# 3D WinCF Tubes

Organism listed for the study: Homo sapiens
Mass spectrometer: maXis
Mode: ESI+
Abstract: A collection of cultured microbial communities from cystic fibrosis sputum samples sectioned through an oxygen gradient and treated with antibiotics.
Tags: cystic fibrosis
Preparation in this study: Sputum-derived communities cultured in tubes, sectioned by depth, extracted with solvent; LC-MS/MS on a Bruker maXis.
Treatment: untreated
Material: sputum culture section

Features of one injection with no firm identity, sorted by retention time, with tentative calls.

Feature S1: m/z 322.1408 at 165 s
213.160 14
213.105 14
208.104 13
207.092 13 C14H11N2+
206.094 100
195.940 13
195.095 14 C6H15N2O5+
186.917 14
171.078 16
164.082 50 C8H10N3O+
163.075 31 C10H11O2+
159.068 17
158.062 15
143.085 27 C11H11+
136.068 14
110.077 14
109.074 13
95.062 13
Assignment: Tentative composition C15H20N3O5+. This scan alone may not settle the call. Confidence 0.70.

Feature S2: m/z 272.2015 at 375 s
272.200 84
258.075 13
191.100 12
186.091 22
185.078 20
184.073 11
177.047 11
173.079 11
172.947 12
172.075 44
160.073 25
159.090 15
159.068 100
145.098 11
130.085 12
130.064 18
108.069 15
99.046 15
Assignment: Likely formula C18H25NO ([M+H]+, ion C18H26NO+).

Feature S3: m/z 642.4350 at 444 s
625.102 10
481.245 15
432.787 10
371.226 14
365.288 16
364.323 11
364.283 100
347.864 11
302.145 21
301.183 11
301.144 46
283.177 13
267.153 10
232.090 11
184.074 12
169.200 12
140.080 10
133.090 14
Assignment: Unassigned.

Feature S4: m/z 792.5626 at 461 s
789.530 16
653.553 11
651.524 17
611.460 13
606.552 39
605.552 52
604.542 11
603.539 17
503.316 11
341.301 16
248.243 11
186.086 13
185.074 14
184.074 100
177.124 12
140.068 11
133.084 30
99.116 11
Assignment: Small ions: 99.116 C7H15+.

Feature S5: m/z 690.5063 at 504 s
551.507 18
550.487 20
549.493 27
548.494 11
547.470 25 C35H63O4+
361.203 10
285.964 10
284.255 11 C17H34NO2+
275.169 11
253.267 14
249.102 12
185.073 20
184.074 100
176.064 17
146.978 11
125.000 9 C2H6O4P+
95.081 11
88.024 13
Assignment: Tentative composition C37H73NO8P+. Likely class: Glycerophospholipids. Confidence 0.84.

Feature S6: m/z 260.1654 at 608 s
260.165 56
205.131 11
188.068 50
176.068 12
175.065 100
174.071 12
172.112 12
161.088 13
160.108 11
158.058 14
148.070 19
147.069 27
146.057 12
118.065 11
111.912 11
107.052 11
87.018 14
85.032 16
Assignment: The ion is C16H22NO2+. Some main peaks are unassigned, so the spectrum may be mixed.

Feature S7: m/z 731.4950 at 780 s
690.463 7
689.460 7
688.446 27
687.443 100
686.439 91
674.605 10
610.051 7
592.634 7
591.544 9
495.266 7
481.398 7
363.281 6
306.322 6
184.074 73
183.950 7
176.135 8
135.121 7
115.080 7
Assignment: Precursor loses C2H7N to 686.439.

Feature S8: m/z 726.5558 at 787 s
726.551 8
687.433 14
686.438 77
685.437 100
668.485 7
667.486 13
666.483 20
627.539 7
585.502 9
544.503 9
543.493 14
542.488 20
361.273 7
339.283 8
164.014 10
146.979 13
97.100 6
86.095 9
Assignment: Small ions: 97.100 C7H13+, 86.095 C5H12N+.

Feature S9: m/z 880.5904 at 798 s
859.529 15
694.442 17 C31H69NO13P+
662.129 13
606.558 35
605.546 74 C39H73O4+
604.540 31
603.626 17
603.530 100 C39H71O4+
602.566 13
599.509 17
581.028 13
477.328 15
340.290 15
337.275 14
295.986 15
286.088 15
240.246 12
229.150 15
Assignment: Tentative composition C45H87NO13P+. Confidence 0.58.
